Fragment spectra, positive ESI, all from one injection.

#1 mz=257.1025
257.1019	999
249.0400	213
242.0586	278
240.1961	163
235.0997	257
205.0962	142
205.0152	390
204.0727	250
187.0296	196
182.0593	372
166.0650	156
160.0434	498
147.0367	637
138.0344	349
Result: Not annotated. tR 2.7 min.

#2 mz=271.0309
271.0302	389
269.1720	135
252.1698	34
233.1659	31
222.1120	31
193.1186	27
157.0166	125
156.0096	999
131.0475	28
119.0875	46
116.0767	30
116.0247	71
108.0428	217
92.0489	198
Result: Likely sulfamethizole, Cc1nnc(NS(=O)(=O)c2ccc(N)cc2)s1 (C9H10N4O2S2, [M+H]+). Class: Benzene and substituted derivatives. Estimated probability 0.89. tR 2.5 min.
Fragment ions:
  92.0489 C6H6N+ from *c1ccc(N)cc1
  157.0166 C4H5N4OS+
  271.0302 precursor
Ranked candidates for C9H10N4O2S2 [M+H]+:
  sulfamethizole, Cc1nnc(NS(=O)(=O)c2ccc(N)cc2)s1: 0.89
  not listed: 0.11

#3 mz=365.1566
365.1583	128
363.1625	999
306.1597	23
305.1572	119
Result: Ion formula probably C14H30KO8+. This ion alone may not settle the call. Some main peaks are unassigned, so the spectrum may be mixed. tR 2.4 min.

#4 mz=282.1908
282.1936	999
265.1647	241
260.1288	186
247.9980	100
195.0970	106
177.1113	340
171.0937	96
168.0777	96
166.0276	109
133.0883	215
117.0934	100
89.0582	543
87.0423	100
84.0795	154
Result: Unassigned. tR 2.4 min.

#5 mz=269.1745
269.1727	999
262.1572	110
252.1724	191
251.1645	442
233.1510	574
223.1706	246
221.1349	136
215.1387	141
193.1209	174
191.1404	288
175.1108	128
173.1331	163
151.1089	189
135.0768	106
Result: No annotation. tR 2.4 min.

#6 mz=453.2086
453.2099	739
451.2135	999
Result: Composition C18H38KO10+; not identified further. This ion alone may not settle the call. Some main peaks are unassigned, so the spectrum may be mixed. tR 2.6 min.

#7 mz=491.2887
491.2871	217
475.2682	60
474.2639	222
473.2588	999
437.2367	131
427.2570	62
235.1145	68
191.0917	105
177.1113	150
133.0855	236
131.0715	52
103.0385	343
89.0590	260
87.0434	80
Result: Ion formula probably C28H44O5P+. This spectrum alone may not be enough to confirm it. tR 2.7 min.

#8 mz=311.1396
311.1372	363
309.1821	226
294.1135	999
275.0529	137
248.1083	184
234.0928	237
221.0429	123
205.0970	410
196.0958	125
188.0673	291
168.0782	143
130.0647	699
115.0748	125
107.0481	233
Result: Ion formula probably C18H19N2O3+. tR 2.7 min.

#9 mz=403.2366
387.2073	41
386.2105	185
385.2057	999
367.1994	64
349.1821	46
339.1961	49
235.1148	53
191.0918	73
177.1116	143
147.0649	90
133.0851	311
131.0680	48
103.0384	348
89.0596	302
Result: Probably not a sample metabolite as such: magnesium adduct ion, MgC14H36N4O6Na+. Estimated probability 0.73. tR 2.5 min.

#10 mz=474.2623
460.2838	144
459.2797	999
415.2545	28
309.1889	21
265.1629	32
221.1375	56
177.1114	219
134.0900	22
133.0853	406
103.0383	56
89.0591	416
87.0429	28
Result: Small ions: 133.0853 C6H13O3+, 103.0383 C4H7O3+, 89.0591 C4H9O2+. Often a marker: 133.0853 (polyethylene glycol unit), 89.0591 (polyethylene glycol unit); isomers are possible. tR 2.7 min.

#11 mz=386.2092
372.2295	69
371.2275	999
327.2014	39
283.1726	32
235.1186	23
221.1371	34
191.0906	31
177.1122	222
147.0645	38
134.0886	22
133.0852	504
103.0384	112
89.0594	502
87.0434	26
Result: Probably not a sample metabolite as such: magnesium adduct ion, MgC13H34N2O9+. A better scan would help confirm this. Estimated probability 0.68. tR 2.5 min.

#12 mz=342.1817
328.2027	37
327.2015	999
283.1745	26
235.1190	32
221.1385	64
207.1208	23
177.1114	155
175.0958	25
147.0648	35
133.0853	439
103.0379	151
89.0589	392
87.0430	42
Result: Probably not a sample metabolite as such: magnesium adduct ion, MgC18H28N3S+. Estimated probability 0.64. tR 2.4 min.

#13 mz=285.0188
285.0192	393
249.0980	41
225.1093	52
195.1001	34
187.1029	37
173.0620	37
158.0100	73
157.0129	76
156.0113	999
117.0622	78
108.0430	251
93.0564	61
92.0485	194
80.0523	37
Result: Likely Sulfachloropyridazine, Nc1ccc(S(=O)(=O)Nc2ccc(Cl)nn2)cc1 (C10H9ClN4O2S, [M+H]+). Estimated probability 0.86. tR 2.8 min.
Fragment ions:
  92.0485 C6H6N+ from *c1ccc(N)cc1
  108.0430 C6H6NO+
  156.0113 C6H6NO2S+ from *S(=O)(=O)c1ccc(N)cc1
  158.0100 C5H5ClN3O+
  285.0192 precursor
Ranked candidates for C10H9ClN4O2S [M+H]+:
  Sulfachloropyridazine, Nc1ccc(S(=O)(=O)Nc2ccc(Cl)nn2)cc1: 0.86
  Sulfaclozine, Nc1ccc(S(=O)(=O)Nc2cncc(Cl)n2)cc1: 0.04
  not listed: 0.10

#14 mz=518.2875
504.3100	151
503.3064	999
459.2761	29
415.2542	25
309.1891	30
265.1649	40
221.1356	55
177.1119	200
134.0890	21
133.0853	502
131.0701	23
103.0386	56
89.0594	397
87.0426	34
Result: Small ions: 133.0853 C6H13O3+, 103.0386 C4H7O3+, 89.0594 C4H9O2+. Often a marker: 133.0853 (polyethylene glycol unit), 89.0594 (polyethylene glycol unit); isomers are possible. tR 2.8 min.

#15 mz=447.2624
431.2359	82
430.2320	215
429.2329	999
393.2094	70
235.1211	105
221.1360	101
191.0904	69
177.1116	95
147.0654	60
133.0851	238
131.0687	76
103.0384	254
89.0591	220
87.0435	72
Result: Small ions: 103.0384 C4H7O3+, 89.0591 C4H9O2+, 87.0435 C4H7O2+. Often a marker: 89.0591 (polyethylene glycol unit); isomers are possible. tR 2.7 min.

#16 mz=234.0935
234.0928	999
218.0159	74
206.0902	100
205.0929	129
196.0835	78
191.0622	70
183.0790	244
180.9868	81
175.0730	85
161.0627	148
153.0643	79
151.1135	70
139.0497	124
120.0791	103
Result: No annotation. tR 2.6 min.

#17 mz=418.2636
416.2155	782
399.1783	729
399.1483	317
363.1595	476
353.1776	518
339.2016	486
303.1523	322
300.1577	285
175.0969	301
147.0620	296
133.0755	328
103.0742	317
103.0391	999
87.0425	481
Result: Small ions: 133.0755 C8H9N2+, 103.0391 C4H7O3+. tR 2.5 min.

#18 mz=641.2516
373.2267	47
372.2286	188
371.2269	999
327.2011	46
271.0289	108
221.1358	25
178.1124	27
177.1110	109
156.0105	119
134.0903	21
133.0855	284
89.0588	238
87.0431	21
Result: Small ions: 133.0855 C6H13O3+, 89.0588 C4H9O2+. Often a marker: 133.0855 (polyethylene glycol unit), 89.0588 (polyethylene glycol unit); isomers are possible. tR 2.5 min.

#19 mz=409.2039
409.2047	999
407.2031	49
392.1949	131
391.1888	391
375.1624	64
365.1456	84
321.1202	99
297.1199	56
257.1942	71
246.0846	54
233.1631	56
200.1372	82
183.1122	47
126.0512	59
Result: Unassigned. tR 2.4 min.

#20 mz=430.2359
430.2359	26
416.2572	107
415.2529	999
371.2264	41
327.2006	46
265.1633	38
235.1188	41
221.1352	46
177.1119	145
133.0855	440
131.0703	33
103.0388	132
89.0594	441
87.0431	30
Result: Small ions: 133.0855 C6H13O3+, 103.0388 C4H7O3+, 89.0594 C4H9O2+. Often a marker: 133.0855 (polyethylene glycol unit), 89.0594 (polyethylene glycol unit); isomers are possible. tR 2.6 min.

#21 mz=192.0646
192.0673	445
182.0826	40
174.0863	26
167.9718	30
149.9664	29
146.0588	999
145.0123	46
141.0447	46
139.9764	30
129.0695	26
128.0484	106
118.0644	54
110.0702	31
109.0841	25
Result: Ion C10H10NO3+, likely [M+H]+ of C10H9NO3; structure open. A better scan would help confirm this. Estimated probability 0.81. tR 2.4 min.
Fragment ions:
  118.0644 C8H8N+ loss of C2H2O3
  128.0484 C9H6N+ loss of CH2O2 + H2O
  146.0588 C9H8NO+ loss of CH2O2
Ranked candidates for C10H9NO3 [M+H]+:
  5-hydroxyindole-3-acetic acid, O=C(O)Cc1c[nH]c2ccc(O)cc12: 0.27
  not listed: 0.73

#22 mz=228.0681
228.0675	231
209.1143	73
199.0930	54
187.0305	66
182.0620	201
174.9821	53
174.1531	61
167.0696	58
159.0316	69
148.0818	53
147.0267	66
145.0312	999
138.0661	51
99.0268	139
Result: Ion formula probably C10H14NO3S+. Estimated probability 0.57. tR 2.7 min.
Fragment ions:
  99.0268 C5H7S+
  145.0312 C6H9O2S+ loss of C4H5NO
  167.0696 C9H11O3+ loss of CH3NS
  182.0620 C9H12NOS+ loss of CH2O2
  228.0675 precursor

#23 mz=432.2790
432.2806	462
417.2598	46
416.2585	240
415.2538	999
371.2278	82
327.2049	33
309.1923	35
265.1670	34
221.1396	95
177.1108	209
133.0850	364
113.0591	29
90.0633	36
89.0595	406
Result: Composition C18H42NO10+; not identified further. This ion alone may not settle the call. tR 2.6 min.

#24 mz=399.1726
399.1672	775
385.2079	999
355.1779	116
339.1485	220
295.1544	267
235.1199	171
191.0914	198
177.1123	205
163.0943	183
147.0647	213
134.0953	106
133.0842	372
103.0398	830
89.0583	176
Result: Small ions: 134.0953 C9H12N+. tR 2.5 min.

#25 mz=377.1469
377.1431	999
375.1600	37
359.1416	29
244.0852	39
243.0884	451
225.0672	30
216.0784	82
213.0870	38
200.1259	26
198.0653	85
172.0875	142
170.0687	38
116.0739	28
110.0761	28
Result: [M+H]+ of C17H20N4O6; best candidate, uncertain: Riboflavin, Cc1cc2nc3c(=O)[nH]c(=O)nc-3n(CC(O)C(O)C(O)CO)c2cc1C. Class: Pteridines and derivatives. Estimated probability 0.58. tR 2.5 min.
Fragment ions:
  172.0875 C12H12O+•
  198.0653 C11H8N3O+
  243.0884 C14H13NO3+•
  244.0852 C16H10N3+
  377.1431 precursor
Ranked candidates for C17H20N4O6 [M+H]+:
  Riboflavin, Cc1cc2nc3c(=O)[nH]c(=O)nc-3n(CC(O)C(O)C(O)CO)c2cc1C: 0.58
  Cc1ccc2c(nc3c(=O)[nH]c(=O)nc-3n2CC(O)C(O)C(O)CO)c1C: 0.07
  not listed: 0.35

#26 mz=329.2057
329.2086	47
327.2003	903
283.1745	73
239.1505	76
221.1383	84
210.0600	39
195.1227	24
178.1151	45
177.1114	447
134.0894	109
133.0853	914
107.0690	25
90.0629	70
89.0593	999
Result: Small ions: 133.0853 C6H13O3+, 89.0593 C4H9O2+. Often a marker: 133.0853 (polyethylene glycol unit), 89.0593 (polyethylene glycol unit); isomers are possible. tR 2.4 min.

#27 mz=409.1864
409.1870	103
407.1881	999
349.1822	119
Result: Ion formula probably C22H25N4O4+. This ion alone may not settle the call. Some main peaks are unassigned, so the spectrum may be mixed. tR 2.5 min.

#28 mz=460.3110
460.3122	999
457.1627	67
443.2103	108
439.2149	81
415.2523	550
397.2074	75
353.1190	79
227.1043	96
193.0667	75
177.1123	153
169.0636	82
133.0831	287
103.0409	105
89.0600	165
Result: Mass differences fit C2H7N to 415.2523. Small ions: 89.0600 C4H9O2+. Often a marker: 89.0600 (polyethylene glycol unit); isomers are possible. tR 2.6 min.

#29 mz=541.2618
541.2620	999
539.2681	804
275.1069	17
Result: Ion formula probably C22H46KO12+. This ion alone may not settle the call. tR 2.8 min.

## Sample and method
Sample origin: Homo sapiens
Mass spectrometer: maXis impact HD
Preparation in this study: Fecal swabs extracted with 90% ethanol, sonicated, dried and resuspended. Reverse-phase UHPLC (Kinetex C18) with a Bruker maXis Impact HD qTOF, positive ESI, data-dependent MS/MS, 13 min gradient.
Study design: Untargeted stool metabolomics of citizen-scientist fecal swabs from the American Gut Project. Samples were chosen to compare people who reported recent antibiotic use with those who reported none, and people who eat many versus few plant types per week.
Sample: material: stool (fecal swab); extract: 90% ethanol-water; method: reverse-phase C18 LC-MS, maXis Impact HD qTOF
Dataset: American Gut Phase 1 - Metabolomics
